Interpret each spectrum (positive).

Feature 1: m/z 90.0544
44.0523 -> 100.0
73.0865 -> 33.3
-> Tentative composition C3H8NO2+. May be an in-source fragment. RT = 412 s

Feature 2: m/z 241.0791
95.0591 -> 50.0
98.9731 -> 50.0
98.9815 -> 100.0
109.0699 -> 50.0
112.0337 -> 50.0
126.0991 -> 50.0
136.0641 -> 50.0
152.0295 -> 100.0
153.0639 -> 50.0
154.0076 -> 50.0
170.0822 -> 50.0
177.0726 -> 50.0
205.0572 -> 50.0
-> Ion formula C8H14N2NaO5+; adduct and structure open. This ion alone may not settle the call. RT = 413 s

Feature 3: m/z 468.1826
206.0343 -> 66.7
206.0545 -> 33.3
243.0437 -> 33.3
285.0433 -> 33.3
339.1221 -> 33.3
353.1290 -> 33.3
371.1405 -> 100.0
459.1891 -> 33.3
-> Tentative composition C18H31KN5O7+. This ion alone may not settle the call. RT = 412 s

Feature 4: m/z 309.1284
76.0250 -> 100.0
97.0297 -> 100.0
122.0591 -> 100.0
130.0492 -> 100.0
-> Ion C11H21N2O8+, likely [M+H]+ of C11H20N2O8; structure open. A better scan would help confirm this. The spectrum may be mixed. RT = 411 s.
Chance of each structure for C11H20N2O8 [M+H]+: Tn Antigen, CC(=O)NC1C(OCC(N)C(=O)O)OC(CO)C(O)C1O (21%) | CC(=O)NC1C(OC(=O)C(N)CO)OC(CO)C(O)C1O (6%) | CC(=O)NC1C(OC(=O)NCCO)OC(CO)C(O)C1O (3%) | CC(=O)NC(C=O)C(OC(=O)C(N)CO)C(O)C(O)CO (3%) | none of these (67%)
Peak formulas, by exact mass: m/z 122.0591 C7H8NO+ | m/z 130.0492 C5H8NO3+

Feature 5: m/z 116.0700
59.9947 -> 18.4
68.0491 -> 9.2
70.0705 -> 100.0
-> Ion formula C5H10NO2+; adduct and structure open. A better scan would help confirm this. Some main peaks are unassigned, so the spectrum may be mixed. RT = 412 s

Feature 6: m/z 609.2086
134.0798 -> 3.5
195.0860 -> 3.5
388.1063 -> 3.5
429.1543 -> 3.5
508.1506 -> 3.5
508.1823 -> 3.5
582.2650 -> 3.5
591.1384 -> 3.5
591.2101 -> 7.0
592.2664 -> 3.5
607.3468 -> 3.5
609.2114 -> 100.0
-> Tentative composition C22H38N2NaO16+. A better scan would help confirm this. RT = 409 s.
Peak formulas, by exact mass: m/z 134.0798 C5H12NO3+ | m/z 195.0860 C7H15O6+ | m/z 508.1823 C17H34NO16+ | m/z 609.2114 C22H38N2NaO16+ precursor

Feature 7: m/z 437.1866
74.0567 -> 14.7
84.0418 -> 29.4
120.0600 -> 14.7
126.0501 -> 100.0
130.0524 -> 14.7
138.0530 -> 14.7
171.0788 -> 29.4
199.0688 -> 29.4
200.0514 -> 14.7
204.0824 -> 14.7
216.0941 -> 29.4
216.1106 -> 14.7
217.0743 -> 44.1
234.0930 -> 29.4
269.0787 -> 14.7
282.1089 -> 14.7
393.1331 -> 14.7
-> Tentatively CC(NC(=O)CCC(N)C(=O)O)C(=O)O (C8H14N2O5, [2M+H]+). Likely class: Carboxylic acids and derivatives. This ion alone may not settle the call. RT = 411 s.
Peak formulas, by exact mass: m/z 200.0514 C3H10N3O7+ | m/z 217.0743 C15H9N2+

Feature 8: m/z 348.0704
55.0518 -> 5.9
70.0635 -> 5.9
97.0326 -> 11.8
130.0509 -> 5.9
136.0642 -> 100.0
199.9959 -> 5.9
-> Tentatively adenosine 5'-monophosphate, Nc1ncnc2c1ncn2C1OC(COP(=O)(O)O)C(O)C1O (C10H14N5O7P, [M+H]+). RT = 406 s

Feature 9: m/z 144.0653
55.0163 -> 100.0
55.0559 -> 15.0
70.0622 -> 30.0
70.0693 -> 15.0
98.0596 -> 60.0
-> Ion formula C6H10NO3+; adduct and structure open. A better scan would help confirm this. Some main peaks are unassigned, so the spectrum may be mixed. RT = 412 s

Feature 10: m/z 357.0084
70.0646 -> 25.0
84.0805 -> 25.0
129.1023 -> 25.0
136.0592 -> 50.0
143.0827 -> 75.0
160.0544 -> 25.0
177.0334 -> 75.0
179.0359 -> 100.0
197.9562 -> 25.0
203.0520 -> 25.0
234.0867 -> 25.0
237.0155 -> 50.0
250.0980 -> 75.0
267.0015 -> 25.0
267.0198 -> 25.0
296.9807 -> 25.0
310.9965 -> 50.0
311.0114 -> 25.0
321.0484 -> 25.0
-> Small ions: 84.0805 C5H10N+, 70.0646 C4H8N+. Possible markers: 84.0805 (lysine or pipecolate immonium), 70.0646 (proline immonium). No confident formula. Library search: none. The spectrum may be mixed. RT = 413 s

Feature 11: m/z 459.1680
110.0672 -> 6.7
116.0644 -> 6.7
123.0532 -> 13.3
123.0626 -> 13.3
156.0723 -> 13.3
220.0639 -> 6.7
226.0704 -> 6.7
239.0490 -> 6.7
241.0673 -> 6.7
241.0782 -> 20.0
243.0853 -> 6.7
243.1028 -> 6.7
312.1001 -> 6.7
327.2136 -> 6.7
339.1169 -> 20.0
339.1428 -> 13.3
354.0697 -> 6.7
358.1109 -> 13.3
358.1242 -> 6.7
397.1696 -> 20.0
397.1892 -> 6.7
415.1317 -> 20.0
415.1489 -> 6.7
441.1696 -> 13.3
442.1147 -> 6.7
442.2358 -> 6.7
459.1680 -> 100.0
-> Likely CC(NC(=O)CCC(N)C(=O)O)C(=O)O (C8H14N2O5, [2M+Na]+). Likely class: Carboxylic acids and derivatives. This ion alone may not settle the call. RT = 412 s.
Peak formulas, by exact mass: m/z 123.0532 C4H8N2NaO+ | m/z 226.0704 C10H12NO5+ | m/z 312.1001 C7H19N3NaO9+ | m/z 397.1696 C15H26N4NaO7+ (loss of CH2O3) | m/z 415.1317 C15H24N2NaO10+ (loss of CH4N2) | m/z 459.1680 C16H28N4NaO10+ precursor

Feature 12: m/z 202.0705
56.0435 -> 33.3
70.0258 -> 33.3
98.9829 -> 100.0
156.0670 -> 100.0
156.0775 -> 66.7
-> Ion formula C8H12NO5+; adduct and structure open. This ion alone may not settle the call. RT = 413 s

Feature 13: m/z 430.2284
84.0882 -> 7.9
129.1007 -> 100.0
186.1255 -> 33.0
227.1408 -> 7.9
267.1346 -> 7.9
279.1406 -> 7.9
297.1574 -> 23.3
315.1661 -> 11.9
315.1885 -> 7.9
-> Ion C18H32N5O7+, likely [M+H]+ of C18H31N5O7; structure open. RT = 412 s.
Chance of each structure for C18H31N5O7 [M+H]+: NCCCCC(NC(=O)CNC(=O)C(N)CCC(=O)O)C(=O)N1CCCC1C(=O)O (in silico) (7%) | NCCCCC(N)C(=O)NCC(=O)NC(CCC(=O)O)C(=O)N1CCCC1C(=O)O (in silico) (3%) | none of these (90%)
Peak formulas, by exact mass: m/z 267.1346 C13H19N2O4+ | m/z 315.1661 C13H23N4O5+

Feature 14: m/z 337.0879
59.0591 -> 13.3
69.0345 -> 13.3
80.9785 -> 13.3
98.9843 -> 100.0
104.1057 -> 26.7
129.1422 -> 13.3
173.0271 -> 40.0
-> Ion C9H22O11P+, likely [M+H]+ of C9H21O11P; structure open. A better scan would help confirm this. RT = 408 s.
Chance of each structure for C9H21O11P [M+H]+: O=P(O)(OCC(O)CO)OCC(O)C(O)C(O)C(O)CO (in silico) (14%) | none of these (86%)
Peak formulas, by exact mass: m/z 69.0345 C4H5O+ | m/z 98.9843 H4O4P+

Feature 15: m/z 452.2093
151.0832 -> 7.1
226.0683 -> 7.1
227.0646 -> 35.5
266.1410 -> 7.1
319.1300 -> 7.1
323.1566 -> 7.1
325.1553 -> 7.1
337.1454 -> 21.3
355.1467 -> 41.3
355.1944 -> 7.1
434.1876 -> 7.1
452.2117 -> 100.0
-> Ion C18H31N5NaO7+, likely [M+Na]+ of C18H31N5O7; structure open. This ion alone may not settle the call. RT = 412 s.
Peak formulas, by exact mass: m/z 319.1300 C16H19N2O5+ | m/z 337.1454 C13H22N4NaO5+ | m/z 452.2117 C18H31N5NaO7+ precursor

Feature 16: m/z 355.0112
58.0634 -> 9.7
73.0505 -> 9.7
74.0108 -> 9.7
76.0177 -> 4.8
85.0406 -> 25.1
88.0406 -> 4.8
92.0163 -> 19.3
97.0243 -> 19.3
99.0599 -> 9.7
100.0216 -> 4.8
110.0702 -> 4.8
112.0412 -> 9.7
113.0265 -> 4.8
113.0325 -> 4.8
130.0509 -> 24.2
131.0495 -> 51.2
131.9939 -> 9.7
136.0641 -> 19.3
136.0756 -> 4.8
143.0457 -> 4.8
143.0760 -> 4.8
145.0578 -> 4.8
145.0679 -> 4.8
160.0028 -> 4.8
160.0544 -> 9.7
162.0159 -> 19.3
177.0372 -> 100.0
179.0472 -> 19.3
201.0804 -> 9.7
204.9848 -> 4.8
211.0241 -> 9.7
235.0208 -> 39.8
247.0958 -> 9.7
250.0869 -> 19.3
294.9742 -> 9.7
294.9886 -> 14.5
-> Small ions: 85.0406 C3H5N2O+. No confident formula. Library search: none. The spectrum may be mixed. RT = 413 s

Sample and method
Species: Homo sapiens
Instrument: ABI Sciex 6600 TripleTOF
Strain: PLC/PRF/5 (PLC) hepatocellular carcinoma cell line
Genotype: circLARP2 knockout
Material: Cultured cells
This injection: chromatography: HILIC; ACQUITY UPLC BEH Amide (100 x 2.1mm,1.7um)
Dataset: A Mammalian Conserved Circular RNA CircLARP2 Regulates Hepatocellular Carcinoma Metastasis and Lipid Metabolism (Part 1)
